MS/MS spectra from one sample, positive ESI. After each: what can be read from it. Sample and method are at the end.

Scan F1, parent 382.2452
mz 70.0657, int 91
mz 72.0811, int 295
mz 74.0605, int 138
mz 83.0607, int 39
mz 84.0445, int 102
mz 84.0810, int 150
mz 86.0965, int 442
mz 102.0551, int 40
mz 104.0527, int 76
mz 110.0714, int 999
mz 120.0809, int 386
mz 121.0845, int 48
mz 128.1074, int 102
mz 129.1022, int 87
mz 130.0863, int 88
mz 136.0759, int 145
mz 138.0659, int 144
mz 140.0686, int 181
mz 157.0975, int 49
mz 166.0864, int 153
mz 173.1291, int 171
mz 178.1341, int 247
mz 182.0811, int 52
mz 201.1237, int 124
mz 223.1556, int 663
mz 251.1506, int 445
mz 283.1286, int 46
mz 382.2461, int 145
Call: Tentatively CCC(C)C(NC(=O)C(Cc1cnc[nH]1)NC(=O)C(N)CC(C)C)C(=O)O or a related isomer (C18H31N5O4, [M+H]+). Class: Polypeptides. Confidence 0.52. RT 72 s.
Peaks:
70.0657 = C4H8N+
72.0811 = C4H10N+
74.0605 = C3H8NO+
84.0445 = C4H6NO+
84.0810 = C5H10N+
86.0965 = C5H12N+
110.0714 = C5H8N3+
120.0809 = C8H10N+
128.1074 = C7H14NO+
129.1022 = C6H13N2O+
130.0863 = C6H12NO2+
136.0759 = C8H10NO+
138.0659 = C6H8N3O+
140.0686 = C5H8N4O+•
157.0975 = C7H13N2O2+
166.0864 = C9H12NO2+
173.1291 = C8H17N2O2+
178.1341 = C10H16N3+
182.0811 = C9H12NO3+
201.1237 = C9H17N2O3+
223.1556 = C11H19N4O+
251.1506 = C12H19N4O2+
382.2461 = C18H32N5O4+ precursor

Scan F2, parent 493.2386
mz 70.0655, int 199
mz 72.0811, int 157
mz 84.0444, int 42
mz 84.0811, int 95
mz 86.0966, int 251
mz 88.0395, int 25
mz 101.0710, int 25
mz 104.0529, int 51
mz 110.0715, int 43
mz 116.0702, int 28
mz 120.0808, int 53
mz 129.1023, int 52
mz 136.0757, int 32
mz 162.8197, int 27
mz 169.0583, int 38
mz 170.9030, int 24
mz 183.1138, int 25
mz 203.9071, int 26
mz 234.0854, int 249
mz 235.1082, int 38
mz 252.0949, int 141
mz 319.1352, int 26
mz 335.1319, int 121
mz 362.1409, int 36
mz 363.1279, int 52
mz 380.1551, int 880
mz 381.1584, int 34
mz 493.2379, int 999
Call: Best ion formula, uncertain: C20H34N6NaO7+. Confidence 0.66. RT 118 s.
Peaks:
70.0655 = C4H8N+
72.0811 = C4H10N+
84.0444 = C4H6NO+
84.0811 = C5H10N+
86.0966 = C5H12N+
110.0715 = C5H8N3+
120.0808 = C8H10N+
129.1023 = C6H13N2O+
169.0583 = C5H10N2NaO3+
234.0854 = C9H13N3NaO3+
363.1279 = C14H20N4NaO6+
493.2379 = C20H34N6NaO7+ precursor

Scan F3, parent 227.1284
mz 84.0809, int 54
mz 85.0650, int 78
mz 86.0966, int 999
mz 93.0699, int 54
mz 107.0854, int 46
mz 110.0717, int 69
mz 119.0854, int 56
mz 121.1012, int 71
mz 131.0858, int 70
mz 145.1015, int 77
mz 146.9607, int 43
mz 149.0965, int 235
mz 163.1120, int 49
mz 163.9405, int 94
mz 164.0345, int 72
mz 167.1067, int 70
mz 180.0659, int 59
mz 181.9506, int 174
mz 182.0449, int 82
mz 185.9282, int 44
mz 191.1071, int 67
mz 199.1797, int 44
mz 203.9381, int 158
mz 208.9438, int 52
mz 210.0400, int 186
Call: Low-mass fragments fit 149.0965 C10H13O+, 121.1012 C9H13+, 119.0854 C9H11+, 93.0699 C7H9+, 86.0966 C5H12N+, 85.0650 C5H9O+, 84.0809 C5H10N+. Formula: undetermined. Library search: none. RT 100 s.

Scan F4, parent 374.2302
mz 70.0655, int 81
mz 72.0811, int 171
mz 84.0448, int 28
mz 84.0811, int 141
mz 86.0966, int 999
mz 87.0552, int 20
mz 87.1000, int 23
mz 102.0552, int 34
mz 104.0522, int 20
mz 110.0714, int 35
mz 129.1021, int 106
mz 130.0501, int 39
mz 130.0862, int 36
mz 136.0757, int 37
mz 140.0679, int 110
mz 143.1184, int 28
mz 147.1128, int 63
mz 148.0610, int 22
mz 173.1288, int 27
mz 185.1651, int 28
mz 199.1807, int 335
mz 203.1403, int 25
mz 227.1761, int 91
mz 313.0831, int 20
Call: Tentatively Ile-Ile-Glu, CCC(C)C(N)C(=O)NC(C(=O)NC(CCC(=O)O)C(=O)O)C(C)CC or a related isomer (C17H31N3O6, [M+H]+). Confidence 0.51. RT 92 s.
Ranked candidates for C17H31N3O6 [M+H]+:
Ile-Ile-Glu, CCC(C)C(N)C(=O)NC(C(=O)NC(CCC(=O)O)C(=O)O)C(C)CC: 0.16
Leu-Leu-Glu, CC(C)CC(N)C(=O)NC(CC(C)C)C(=O)NC(CCC(=O)O)C(=O)O: 0.10
Ile-Leu-Glu, CCC(C)C(N)C(=O)NC(CC(C)C)C(=O)NC(CCC(=O)O)C(=O)O: 0.07
Leu-Ile-Glu, CCC(C)C(NC(=O)C(N)CC(C)C)C(=O)NC(CCC(=O)O)C(=O)O: 0.05
not listed: 0.62
Peaks:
70.0655 = C4H8N+
72.0811 = C4H10N+
84.0811 = C5H10N+
86.0966 = C5H12N+
129.1021 = C6H13N2O+
147.1128 = C6H15N2O2+
199.1807 = C11H23N2O+
227.1761 = C12H23N2O2+

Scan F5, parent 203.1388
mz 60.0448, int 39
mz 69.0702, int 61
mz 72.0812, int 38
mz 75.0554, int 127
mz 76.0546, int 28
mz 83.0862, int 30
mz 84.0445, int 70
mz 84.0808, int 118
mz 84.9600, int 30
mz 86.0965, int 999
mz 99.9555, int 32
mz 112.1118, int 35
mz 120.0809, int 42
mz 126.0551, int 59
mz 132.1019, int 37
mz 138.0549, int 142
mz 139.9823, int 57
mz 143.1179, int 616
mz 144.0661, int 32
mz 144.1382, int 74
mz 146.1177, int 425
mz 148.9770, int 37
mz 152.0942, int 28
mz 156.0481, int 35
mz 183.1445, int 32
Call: Tentatively methyl (2S)-2-[(2-aminoacetyl)amino]-4-methylpentanoate, COC(=O)C(CC(C)C)NC(=O)CN or a related isomer (C9H18N2O3, [M+H]+). Confidence 0.62. RT 106 s.
Ranked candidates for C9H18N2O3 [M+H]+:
methyl (2S)-2-[(2-aminoacetyl)amino]-4-methylpentanoate, COC(=O)C(CC(C)C)NC(=O)CN: 0.62
methyl (2S,3S)-2-[(2-aminoacetyl)amino]-3-methylpentanoate, CCC(C)C(NC(=O)CN)C(=O)OC: 0.03
not listed: 0.35
Peaks:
69.0702 = C5H9+
75.0554 = C2H7N2O+
84.0445 = C4H6NO+
84.0808 = C5H10N+
86.0965 = C5H12N+
120.0809 = C8H10N+
126.0551 = C6H8NO2+
143.1179 = C7H15N2O+
144.1382 = C8H18NO+
146.1177 = C7H16NO2+

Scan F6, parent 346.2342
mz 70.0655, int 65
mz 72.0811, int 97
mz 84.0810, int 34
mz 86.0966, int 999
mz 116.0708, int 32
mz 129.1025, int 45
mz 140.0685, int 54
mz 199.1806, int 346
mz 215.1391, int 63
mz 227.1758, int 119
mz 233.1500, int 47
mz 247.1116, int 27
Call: Tentatively Leu-Leu-Thr, CC(C)CC(N)C(=O)NC(CC(C)C)C(=O)NC(C(=O)O)C(C)O or a related isomer (C16H31N3O5, [M+H]+). Confidence 0.51. RT 89 s.
Peaks:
70.0655 = C4H8N+
72.0811 = C4H10N+
86.0966 = C5H12N+
129.1025 = C6H13N2O+
199.1806 = C11H23N2O+
215.1391 = C10H19N2O3+
227.1758 = C12H23N2O2+
233.1500 = C10H21N2O4+

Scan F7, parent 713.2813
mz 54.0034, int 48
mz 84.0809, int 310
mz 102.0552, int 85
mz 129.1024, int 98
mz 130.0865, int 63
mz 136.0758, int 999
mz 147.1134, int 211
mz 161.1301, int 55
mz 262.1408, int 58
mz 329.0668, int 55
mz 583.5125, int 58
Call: Low-mass fragments fit 136.0758 C8H10NO+, 130.0865 C6H12NO2+, 129.1024 C6H13N2O+, 102.0552 C4H8NO2+, 84.0809 C5H10N+. Ranked ion formulas (unconfirmed): C38H41N4O10+ (score 0.09, explains 83%). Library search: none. RT 107 s.

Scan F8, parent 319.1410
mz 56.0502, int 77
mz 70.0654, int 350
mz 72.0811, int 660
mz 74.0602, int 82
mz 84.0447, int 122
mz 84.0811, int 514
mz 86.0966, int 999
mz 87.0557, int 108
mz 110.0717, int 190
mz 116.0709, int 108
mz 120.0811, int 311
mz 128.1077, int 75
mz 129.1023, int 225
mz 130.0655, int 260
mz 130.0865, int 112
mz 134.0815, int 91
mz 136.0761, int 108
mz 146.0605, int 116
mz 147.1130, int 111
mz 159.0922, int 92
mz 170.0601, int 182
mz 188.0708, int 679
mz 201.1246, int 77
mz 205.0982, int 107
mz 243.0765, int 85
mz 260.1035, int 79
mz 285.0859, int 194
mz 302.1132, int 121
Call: [M+H]+ of C15H18N4O4; probably Asn-Trp, NC(=O)CC(N)C(=O)NC(Cc1c[nH]c2ccccc12)C(=O)O or a near isomer. Class: Carboxylic acids and derivatives. Confidence 0.71. RT 86 s.
Ranked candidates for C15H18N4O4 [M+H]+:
Asn-Trp, NC(=O)CC(N)C(=O)NC(Cc1c[nH]c2ccccc12)C(=O)O: 0.71
not listed: 0.29
Peaks:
56.0502 = C3H6N+
70.0654 = C4H8N+
72.0811 = C4H10N+
74.0602 = C3H8NO+
84.0447 = C4H6NO+
84.0811 = C5H10N+
86.0966 = C5H12N+
87.0557 = C3H7N2O+
110.0717 = C5H8N3+
116.0709 = C5H10NO2+
120.0811 = C8H10N+
128.1077 = C7H14NO+
129.1023 = C6H13N2O+
130.0655 = C9H8N+
130.0865 = C6H12NO2+
134.0815 = C5H12NO3+
136.0761 = C8H10NO+
146.0605 = C9H8NO+
159.0922 = C10H11N2+
170.0601 = C11H8NO+
188.0708 = C11H10NO2+
205.0982 = C11H13N2O2+
243.0765 = C13H11N2O3+
260.1035 = C13H14N3O3+
302.1132 = C15H16N3O4+

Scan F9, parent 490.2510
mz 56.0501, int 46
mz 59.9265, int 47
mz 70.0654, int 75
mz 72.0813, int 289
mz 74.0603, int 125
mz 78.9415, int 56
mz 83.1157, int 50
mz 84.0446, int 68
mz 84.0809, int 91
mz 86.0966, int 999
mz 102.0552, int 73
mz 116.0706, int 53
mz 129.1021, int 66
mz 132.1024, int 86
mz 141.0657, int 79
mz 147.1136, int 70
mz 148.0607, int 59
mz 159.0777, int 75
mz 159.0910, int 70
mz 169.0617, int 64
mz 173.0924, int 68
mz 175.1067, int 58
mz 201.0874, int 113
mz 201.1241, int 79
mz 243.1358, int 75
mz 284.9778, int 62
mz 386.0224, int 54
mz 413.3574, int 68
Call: Ion C20H36N5O9+, likely [M+H]+ of C20H35N5O9; structure open. A better scan would help confirm this. Confidence 0.72. RT 79 s.
Peaks:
56.0501 = C3H6N+
70.0654 = C4H8N+
72.0813 = C4H10N+
74.0603 = C3H8NO+
84.0446 = C4H6NO+
84.0809 = C5H10N+
86.0966 = C5H12N+
102.0552 = C4H8NO2+
116.0706 = C5H10NO2+
129.1021 = C6H13N2O+
132.1024 = C6H14NO2+
141.0657 = C6H9N2O2+
147.1136 = C6H15N2O2+
148.0607 = C5H10NO4+
159.0910 = C10H11N2+
169.0617 = C7H9N2O3+
173.0924 = C7H13N2O3+
201.0874 = C8H13N2O4+
201.1241 = C9H17N2O3+

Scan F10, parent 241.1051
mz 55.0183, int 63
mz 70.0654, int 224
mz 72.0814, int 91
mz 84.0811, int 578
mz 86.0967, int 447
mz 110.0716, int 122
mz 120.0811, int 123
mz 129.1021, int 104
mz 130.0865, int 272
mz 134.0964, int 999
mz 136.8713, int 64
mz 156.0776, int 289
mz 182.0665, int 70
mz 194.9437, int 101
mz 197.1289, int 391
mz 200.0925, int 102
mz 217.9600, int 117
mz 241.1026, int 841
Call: Low-mass fragments fit 134.0964 C9H12N+, 130.0865 C6H12NO2+, 120.0811 C8H10N+, 86.0967 C5H12N+, 84.0811 C5H10N+, 72.0814 C4H10N+, 70.0654 C4H8N+, 55.0183 C3H3O+. Formula: undetermined. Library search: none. RT 83 s.

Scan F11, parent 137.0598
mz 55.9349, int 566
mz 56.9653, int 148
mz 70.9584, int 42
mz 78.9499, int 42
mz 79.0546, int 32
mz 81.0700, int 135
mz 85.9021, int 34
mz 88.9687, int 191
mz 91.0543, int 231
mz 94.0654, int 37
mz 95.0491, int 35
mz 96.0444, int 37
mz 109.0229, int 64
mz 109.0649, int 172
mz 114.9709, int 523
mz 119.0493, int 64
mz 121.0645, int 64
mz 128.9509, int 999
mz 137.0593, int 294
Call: Composition C8H9O2+; not identified further. Much of the strong signal is not assigned to this ion. RT 69 s.

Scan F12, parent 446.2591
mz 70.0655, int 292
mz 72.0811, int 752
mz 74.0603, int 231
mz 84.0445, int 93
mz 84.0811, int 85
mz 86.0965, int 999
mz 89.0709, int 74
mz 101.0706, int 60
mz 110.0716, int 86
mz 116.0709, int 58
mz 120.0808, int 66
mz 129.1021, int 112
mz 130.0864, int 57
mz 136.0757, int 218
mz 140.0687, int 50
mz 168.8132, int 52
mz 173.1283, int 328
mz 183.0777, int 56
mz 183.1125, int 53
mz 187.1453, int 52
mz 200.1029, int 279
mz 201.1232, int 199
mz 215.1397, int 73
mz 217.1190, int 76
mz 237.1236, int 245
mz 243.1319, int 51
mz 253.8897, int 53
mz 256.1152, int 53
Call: Best ion formula, uncertain: C19H36N5O7+. A better scan would help confirm this. Confidence 0.76. RT 106 s.
Peaks:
70.0655 = C4H8N+
72.0811 = C4H10N+
74.0603 = C3H8NO+
84.0445 = C4H6NO+
84.0811 = C5H10N+
86.0965 = C5H12N+
89.0709 = C3H9N2O+
101.0706 = C4H9N2O+
110.0716 = C5H8N3+
116.0709 = C5H10NO2+
120.0808 = C8H10N+
129.1021 = C6H13N2O+
130.0864 = C6H12NO2+
136.0757 = C8H10NO+
173.1283 = C8H17N2O2+
183.1125 = C9H15N2O2+
200.1029 = C8H14N3O3+
201.1232 = C9H17N2O3+
215.1397 = C10H19N2O3+
217.1190 = C9H17N2O4+
237.1236 = C12H17N2O3+
256.1152 = C7H18N3O7+

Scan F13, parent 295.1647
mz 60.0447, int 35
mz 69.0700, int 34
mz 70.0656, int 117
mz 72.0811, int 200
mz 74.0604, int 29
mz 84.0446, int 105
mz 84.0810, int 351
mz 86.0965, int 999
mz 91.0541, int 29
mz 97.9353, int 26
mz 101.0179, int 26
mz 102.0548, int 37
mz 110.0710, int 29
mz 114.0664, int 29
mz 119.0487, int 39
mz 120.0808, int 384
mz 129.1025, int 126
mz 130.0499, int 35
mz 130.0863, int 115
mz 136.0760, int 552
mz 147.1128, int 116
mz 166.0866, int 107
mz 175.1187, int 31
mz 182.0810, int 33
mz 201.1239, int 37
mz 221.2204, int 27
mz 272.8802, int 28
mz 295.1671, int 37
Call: [M+H]+ of C15H22N2O4; probably H-Tyr-Leu-OH, CC(C)CC(NC(=O)C(N)Cc1ccc(O)cc1)C(=O)O or a near isomer. Confidence 0.74. RT 105 s.
Peaks:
70.0656 = C4H8N+
72.0811 = C4H10N+
84.0446 = C4H6NO+
84.0810 = C5H10N+
86.0965 = C5H12N+
120.0808 = C8H10N+
129.1025 = C6H13N2O+
130.0863 = C6H12NO2+
136.0760 = C8H10NO+
147.1128 = C6H15N2O2+
166.0866 = C9H12NO2+
295.1671 = C15H23N2O4+ precursor

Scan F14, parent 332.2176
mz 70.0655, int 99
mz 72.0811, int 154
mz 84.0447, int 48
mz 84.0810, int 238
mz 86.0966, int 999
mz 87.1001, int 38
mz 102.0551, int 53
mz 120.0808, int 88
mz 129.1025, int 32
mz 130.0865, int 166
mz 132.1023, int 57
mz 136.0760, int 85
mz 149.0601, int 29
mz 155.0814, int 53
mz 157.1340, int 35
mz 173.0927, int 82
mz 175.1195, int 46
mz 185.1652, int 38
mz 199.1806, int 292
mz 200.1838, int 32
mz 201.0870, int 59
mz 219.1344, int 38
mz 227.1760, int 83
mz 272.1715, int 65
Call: Tentatively Leu-Ile-Ser, CCC(C)C(NC(=O)C(N)CC(C)C)C(=O)NC(CO)C(=O)O or a related isomer (C15H29N3O5, [M+H]+). Confidence 0.51. RT 72 s.
Ranked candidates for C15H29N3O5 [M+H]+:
Leu-Leu-Ser, CC(C)CC(N)C(=O)NC(CC(C)C)C(=O)NC(CO)C(=O)O: 0.15
Ile-Leu-Ser, CCC(C)C(N)C(=O)NC(CC(C)C)C(=O)NC(CO)C(=O)O: 0.07
Leu-Ile-Ser, CCC(C)C(NC(=O)C(N)CC(C)C)C(=O)NC(CO)C(=O)O: 0.06
not listed: 0.72
Peaks:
70.0655 = C4H8N+
72.0811 = C4H10N+
84.0447 = C4H6NO+
84.0810 = C5H10N+
86.0966 = C5H12N+
102.0551 = C4H8NO2+
120.0808 = C8H10N+
130.0865 = C6H12NO2+
132.1023 = C6H14NO2+
136.0760 = C8H10NO+
155.0814 = C7H11N2O2+
173.0927 = C7H13N2O3+
199.1806 = C11H23N2O+
201.0870 = C8H13N2O4+
227.1760 = C12H23N2O2+

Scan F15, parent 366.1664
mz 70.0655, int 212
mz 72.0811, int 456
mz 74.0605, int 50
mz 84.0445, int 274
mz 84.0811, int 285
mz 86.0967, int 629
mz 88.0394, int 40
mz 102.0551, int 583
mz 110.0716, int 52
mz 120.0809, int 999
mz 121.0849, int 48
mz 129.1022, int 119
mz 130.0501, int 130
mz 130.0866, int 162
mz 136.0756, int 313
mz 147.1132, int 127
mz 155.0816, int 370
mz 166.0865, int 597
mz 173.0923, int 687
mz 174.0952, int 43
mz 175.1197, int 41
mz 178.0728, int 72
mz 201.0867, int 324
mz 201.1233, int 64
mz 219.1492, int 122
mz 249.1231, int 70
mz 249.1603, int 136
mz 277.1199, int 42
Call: Tentatively Glu-Ala-Phe, CC(NC(=O)C(N)CCC(=O)O)C(=O)NC(Cc1ccccc1)C(=O)O or a related isomer (C17H23N3O6, [M+H]+). Confidence 0.52. RT 95 s.
Ranked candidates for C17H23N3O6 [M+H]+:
Glu-Ala-Phe, CC(NC(=O)C(N)CCC(=O)O)C(=O)NC(Cc1ccccc1)C(=O)O: 0.42
not listed: 0.58
Peaks:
70.0655 = C4H8N+
72.0811 = C4H10N+
74.0605 = C3H8NO+
84.0445 = C4H6NO+
84.0811 = C5H10N+
86.0967 = C5H12N+
88.0394 = C3H6NO2+
102.0551 = C4H8NO2+
110.0716 = C5H8N3+
120.0809 = C8H10N+
129.1022 = C6H13N2O+
130.0501 = C5H8NO3+
130.0866 = C6H12NO2+
136.0756 = C8H10NO+
147.1132 = C6H15N2O2+
155.0816 = C7H11N2O2+
166.0865 = C9H12NO2+
173.0923 = C7H13N2O3+
201.0867 = C8H13N2O4+
201.1233 = C9H17N2O3+
219.1492 = C13H19N2O+
249.1231 = C13H17N2O3+
249.1603 = C14H21N2O2+
277.1199 = C14H17N2O4+

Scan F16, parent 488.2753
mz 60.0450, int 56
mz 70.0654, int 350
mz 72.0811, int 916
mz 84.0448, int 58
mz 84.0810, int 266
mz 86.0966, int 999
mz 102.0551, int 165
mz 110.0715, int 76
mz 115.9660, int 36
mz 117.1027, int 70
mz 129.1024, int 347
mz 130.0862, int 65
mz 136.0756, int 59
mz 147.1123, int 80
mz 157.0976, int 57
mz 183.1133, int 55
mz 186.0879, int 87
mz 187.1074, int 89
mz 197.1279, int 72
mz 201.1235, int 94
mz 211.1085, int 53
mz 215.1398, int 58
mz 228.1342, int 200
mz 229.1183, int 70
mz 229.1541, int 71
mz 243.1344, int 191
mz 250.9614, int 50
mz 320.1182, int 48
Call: Low-mass fragments fit 147.1123 C6H15N2O2+, 129.1024 C6H13N2O+, 117.1027 C5H13N2O+, 102.0551 C4H8NO2+, 86.0966 C5H12N+, 84.0810 C5H10N+, 84.0448 C4H6NO+, 72.0811 C4H10N+, 70.0654 C4H8N+, 60.0450 C2H6NO+. Ranked ion formulas (unconfirmed): C26H38N3O6+ (score 0.23, explains 100%). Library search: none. RT 116 s.

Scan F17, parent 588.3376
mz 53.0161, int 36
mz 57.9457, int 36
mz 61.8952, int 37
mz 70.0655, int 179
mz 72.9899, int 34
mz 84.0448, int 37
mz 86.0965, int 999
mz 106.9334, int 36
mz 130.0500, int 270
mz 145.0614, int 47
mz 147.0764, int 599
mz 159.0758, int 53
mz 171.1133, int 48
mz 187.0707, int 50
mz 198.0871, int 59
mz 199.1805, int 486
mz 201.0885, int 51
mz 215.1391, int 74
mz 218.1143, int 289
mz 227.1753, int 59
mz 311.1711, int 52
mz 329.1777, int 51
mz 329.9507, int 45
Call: Ion C25H46N7O9+, likely [M+H]+ of C25H45N7O9; structure open. Confidence 0.88. RT 82 s.
Peaks:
70.0655 = C4H8N+
86.0965 = C5H12N+
130.0500 = C5H8NO3+
145.0614 = C5H9N2O3+
147.0764 = C5H11N2O3+
159.0758 = C6H11N2O3+
171.1133 = C8H15N2O2+
187.0707 = C7H11N2O4+
198.0871 = C8H12N3O3+
199.1805 = C11H23N2O+
201.0885 = C9H9N6+
215.1391 = C10H19N2O3+
227.1753 = C12H23N2O2+
329.1777 = C9H25N6O7+

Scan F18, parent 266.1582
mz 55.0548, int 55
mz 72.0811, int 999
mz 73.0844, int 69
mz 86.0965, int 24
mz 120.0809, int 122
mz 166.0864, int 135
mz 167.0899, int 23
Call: Tentatively Valylphenylalanine, CC(C)C(N)C(=O)NC(Cc1ccccc1)C(=O)O or a related isomer (C14H20N2O3, [M+H]+). The selected precursor is its M+1 isotope peak. Confidence 0.66. RT 111 s.

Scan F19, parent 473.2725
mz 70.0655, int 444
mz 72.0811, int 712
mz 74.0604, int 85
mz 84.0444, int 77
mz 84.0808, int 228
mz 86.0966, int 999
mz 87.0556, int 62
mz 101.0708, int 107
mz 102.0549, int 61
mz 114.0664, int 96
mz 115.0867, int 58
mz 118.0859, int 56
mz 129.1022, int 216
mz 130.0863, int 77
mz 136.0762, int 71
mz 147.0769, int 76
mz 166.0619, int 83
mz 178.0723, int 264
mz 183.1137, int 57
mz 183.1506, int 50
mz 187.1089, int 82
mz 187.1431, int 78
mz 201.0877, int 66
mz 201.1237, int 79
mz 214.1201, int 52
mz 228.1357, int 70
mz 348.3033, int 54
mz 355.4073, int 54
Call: Best ion formula, uncertain: C20H37N6O7+. Confidence 0.66. RT 72 s.
Peaks:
70.0655 = C4H8N+
72.0811 = C4H10N+
74.0604 = C3H8NO+
84.0444 = C4H6NO+
84.0808 = C5H10N+
86.0966 = C5H12N+
87.0556 = C3H7N2O+
101.0708 = C4H9N2O+
102.0549 = C4H8NO2+
114.0664 = C4H8N3O+
115.0867 = C5H11N2O+
118.0859 = C5H12NO2+
129.1022 = C6H13N2O+
130.0863 = C6H12NO2+
136.0762 = C8H10NO+
147.0769 = C5H11N2O3+
166.0619 = C7H8N3O2+
178.0723 = C7H8N5O+
183.1137 = C9H15N2O2+
187.1089 = C8H15N2O3+
201.1237 = C9H17N2O3+
